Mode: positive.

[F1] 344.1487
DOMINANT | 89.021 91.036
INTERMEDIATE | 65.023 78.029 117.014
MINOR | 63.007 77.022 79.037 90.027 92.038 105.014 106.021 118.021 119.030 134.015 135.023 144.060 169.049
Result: Ion formula C19H22NO5+; adduct and structure open. This scan alone may not settle the call. Much of the strong signal is not assigned to this ion. Elutes at 94 s.

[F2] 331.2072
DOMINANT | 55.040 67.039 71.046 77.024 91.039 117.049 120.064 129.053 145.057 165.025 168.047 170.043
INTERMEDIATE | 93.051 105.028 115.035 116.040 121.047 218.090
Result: Low-mass fragments fit 120.064 C4H10NO3+, 91.039 C3H7O3+. Formula: undetermined. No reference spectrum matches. Elutes at 86 s.

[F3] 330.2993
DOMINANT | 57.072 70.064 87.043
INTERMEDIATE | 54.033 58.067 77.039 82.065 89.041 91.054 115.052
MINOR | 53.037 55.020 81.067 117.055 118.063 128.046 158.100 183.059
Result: Ion formula C19H40NO3+; adduct and structure open. This scan alone may not settle the call. (p = 0.98). Elutes at 136 s.
Assigned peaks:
- 117.055 C5H9O3+
- 91.054 C7H7+
- 87.043 C4H7O2+
- 82.065 C5H8N+
- 77.039 C6H5+
- 70.064 C4H8N+
- 58.067 C3H8N+
- 54.033 C3H4N+
- 53.037 C4H5+

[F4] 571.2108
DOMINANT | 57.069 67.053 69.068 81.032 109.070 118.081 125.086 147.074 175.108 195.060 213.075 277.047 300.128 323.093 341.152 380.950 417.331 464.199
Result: Low-mass fragments fit 57.069 C4H9+. Formula: undetermined. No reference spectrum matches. Elutes at 104 s.

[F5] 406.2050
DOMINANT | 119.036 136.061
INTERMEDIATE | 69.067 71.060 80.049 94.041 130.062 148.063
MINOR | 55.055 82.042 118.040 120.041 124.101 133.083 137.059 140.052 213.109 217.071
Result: Low-mass fragments fit 80.049 C5H6N+, 71.060 C3H7N2+, 55.055 C4H7+. Formula: undetermined. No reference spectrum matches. Elutes at 99 s.

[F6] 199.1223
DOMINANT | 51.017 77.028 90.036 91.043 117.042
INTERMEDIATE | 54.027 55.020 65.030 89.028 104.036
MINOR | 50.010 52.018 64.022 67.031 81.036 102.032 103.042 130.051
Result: Ion formula C13H15N2+; adduct and structure open. This scan alone may not settle the call. Much of the strong signal is not assigned to this ion. Elutes at 74 s.

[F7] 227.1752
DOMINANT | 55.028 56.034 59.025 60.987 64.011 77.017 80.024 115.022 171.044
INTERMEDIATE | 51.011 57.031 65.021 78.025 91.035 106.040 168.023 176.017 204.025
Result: Tentative composition C12H23N2O2+. This scan alone may not settle the call. Much of the strong signal is not assigned to this ion. Elutes at 91 s.

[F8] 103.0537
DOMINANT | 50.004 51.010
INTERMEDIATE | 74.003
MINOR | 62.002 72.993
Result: Tentative composition C8H7+. Another ion of the same compound would help confirm this. Much of the strong signal is not assigned to this ion. Elutes at 67 s.

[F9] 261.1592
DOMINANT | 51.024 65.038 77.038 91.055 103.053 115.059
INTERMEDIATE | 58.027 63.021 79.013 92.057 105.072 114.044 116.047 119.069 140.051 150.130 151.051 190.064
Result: Tentative composition C15H21N2O2+. Much of the strong signal is not assigned to this ion. Elutes at 93 s.

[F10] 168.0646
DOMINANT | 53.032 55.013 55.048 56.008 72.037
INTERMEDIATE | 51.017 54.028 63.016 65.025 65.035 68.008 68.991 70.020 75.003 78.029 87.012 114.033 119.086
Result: Tentative composition C8H10NO3+. This scan alone may not settle the call. Much of the strong signal is not assigned to this ion. Elutes at 96 s.

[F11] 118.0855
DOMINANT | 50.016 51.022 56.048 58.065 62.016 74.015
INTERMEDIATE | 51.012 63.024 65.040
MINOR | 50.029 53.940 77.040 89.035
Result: Tentative composition C5H12NO2+. (p = 0.67). Elutes at 100 s.
Assigned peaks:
- 65.040 C5H5+ loss of 2 H2O + NH3
- 58.065 C3H8N+ loss of C2H4O2
- 56.048 C3H6N+ loss of C2H6O2
- 51.022 C4H3+ loss of CH9NO2

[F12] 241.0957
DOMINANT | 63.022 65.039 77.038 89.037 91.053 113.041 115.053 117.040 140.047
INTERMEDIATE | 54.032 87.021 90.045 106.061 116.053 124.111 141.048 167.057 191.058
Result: Tentative composition C14H13N2O2+. This scan alone may not settle the call. (p = 0.71). Elutes at 102 s.
Assigned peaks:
- 191.058 C13H7N2+ loss of CH6O2
- 115.053 C9H7+ loss of C5H6N2O2
- 91.053 C7H7+ loss of C7H6N2O2
- 89.037 C7H5+ loss of C7H8N2O2
- 77.038 C6H5+ loss of C8H8N2O2
- 65.039 C5H5+ loss of C9H8N2O2
- 63.022 C5H3+ loss of C9H10N2O2
- 54.032 C3H4N+ loss of C11H9NO2
Chance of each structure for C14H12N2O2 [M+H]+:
- CCOC(=O)c1cc2c(cn1)[nH]c1ccccc12, p=0.21
- ethyl (E)-2-cyano-3-(1H-indol-3-yl)prop-2-enoate, CCOC(=O)C(C#N)=Cc1c[nH]c2ccccc12, p=0.03
- not listed, p=0.76

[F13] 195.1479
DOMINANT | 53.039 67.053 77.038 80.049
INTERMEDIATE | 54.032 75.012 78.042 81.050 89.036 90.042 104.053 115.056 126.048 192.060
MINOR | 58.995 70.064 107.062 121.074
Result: Tentative composition C11H19N2O+. (p = 0.73). Elutes at 97 s.
Assigned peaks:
- 80.049 C5H6N+ loss of C6H13NO
- 77.038 C6H5+ loss of C5H14N2O
- 70.064 C4H8N+ loss of C7H11NO
- 67.053 C5H7+ loss of C6H12N2O
- 53.039 C4H5+ loss of C7H14N2O

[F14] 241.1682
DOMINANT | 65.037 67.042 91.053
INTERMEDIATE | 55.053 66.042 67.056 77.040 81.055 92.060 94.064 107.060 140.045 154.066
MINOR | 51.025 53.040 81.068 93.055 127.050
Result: Tentative composition C16H21N2+. (p = 0.55). Elutes at 93 s.
Assigned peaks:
- 154.066 C11H8N+ loss of C5H13N
- 107.060 C6H7N2+ loss of C10H14
- 94.064 C6H8N+ loss of C10H13N
- 91.053 C7H7+ loss of C9H14N2
- 81.068 C6H9+ loss of C10H12N2
- 65.037 C5H5+ loss of C11H16N2
- 55.053 C4H7+ loss of C12H14N2
Chance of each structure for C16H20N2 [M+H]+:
- Benzathine, c1ccc(CNCCNCc2ccccc2)cc1, p=0.49
- not listed, p=0.51

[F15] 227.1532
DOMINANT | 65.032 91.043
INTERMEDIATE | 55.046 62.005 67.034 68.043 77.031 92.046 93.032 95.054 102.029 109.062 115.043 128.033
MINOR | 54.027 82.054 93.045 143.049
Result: Tentative composition C15H19N2+. This scan alone may not settle the call. Much of the strong signal is not assigned to this ion. Elutes at 86 s.

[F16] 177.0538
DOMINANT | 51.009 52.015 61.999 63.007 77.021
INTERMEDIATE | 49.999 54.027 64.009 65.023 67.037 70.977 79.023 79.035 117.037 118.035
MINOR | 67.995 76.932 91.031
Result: Tentative composition C10H9O3+. Elutes at 94 s.

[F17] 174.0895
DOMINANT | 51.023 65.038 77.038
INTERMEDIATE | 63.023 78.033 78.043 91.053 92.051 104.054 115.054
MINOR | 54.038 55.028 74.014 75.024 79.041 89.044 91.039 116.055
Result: Tentative composition C11H12NO+. This scan alone may not settle the call. (p = 0.75). Elutes at 100 s.
Assigned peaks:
- 115.054 C9H7+ loss of C2H5NO
- 91.053 C7H7+ loss of C4H5NO
- 78.033 C5H4N+ loss of C6H8O
- 77.038 C6H5+ loss of C5H7NO
- 65.038 C5H5+ loss of C6H7NO
- 63.023 C5H3+ loss of C6H9NO
- 51.023 C4H3+ loss of C7H9NO

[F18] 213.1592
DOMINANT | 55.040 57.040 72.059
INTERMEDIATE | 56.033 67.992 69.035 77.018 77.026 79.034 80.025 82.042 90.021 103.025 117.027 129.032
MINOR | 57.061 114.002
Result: Ion formula C11H21N2O2+; adduct and structure open. This scan alone may not settle the call. Much of the strong signal is not assigned to this ion. Elutes at 80 s.

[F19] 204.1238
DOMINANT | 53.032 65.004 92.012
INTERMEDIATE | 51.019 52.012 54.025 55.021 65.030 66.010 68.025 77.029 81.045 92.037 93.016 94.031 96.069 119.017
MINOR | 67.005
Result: Tentative composition C10H14N5+. This scan alone may not settle the call. Much of the strong signal is not assigned to this ion. Elutes at 71 s.

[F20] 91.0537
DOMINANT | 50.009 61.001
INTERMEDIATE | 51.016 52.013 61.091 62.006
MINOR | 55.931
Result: Ion formula C7H7+; adduct and structure open. This scan alone may not settle the call. Much of the strong signal is not assigned to this ion. Elutes at 70 s.

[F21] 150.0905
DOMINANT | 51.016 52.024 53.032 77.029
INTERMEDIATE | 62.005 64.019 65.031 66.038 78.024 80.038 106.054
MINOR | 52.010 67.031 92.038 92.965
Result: Likely formula C9H11NO ([M+H]+, ion C9H12NO+). Much of the strong signal is not assigned to this ion. Elutes at 86 s.

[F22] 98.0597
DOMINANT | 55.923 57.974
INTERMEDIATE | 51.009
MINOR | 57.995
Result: Tentative composition C5H8NO+. Much of the strong signal is not assigned to this ion. Elutes at 77 s.

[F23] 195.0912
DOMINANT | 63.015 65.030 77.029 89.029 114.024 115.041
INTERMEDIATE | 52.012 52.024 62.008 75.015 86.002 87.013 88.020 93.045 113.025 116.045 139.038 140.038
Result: Ion formula C13H11N2+; adduct and structure open. This scan alone may not settle the call. Much of the strong signal is not assigned to this ion. Elutes at 69 s.

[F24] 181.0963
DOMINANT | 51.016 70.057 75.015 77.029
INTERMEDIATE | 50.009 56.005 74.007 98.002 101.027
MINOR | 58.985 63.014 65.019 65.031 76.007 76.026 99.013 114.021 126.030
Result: Tentative composition C9H13N2O2+. Another ion of the same compound would help confirm this. Much of the strong signal is not assigned to this ion. Elutes at 65 s.

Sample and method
Species: Antarctic bacteria
Acquired on: Agilent QTOF
This injection: medium: YES
Data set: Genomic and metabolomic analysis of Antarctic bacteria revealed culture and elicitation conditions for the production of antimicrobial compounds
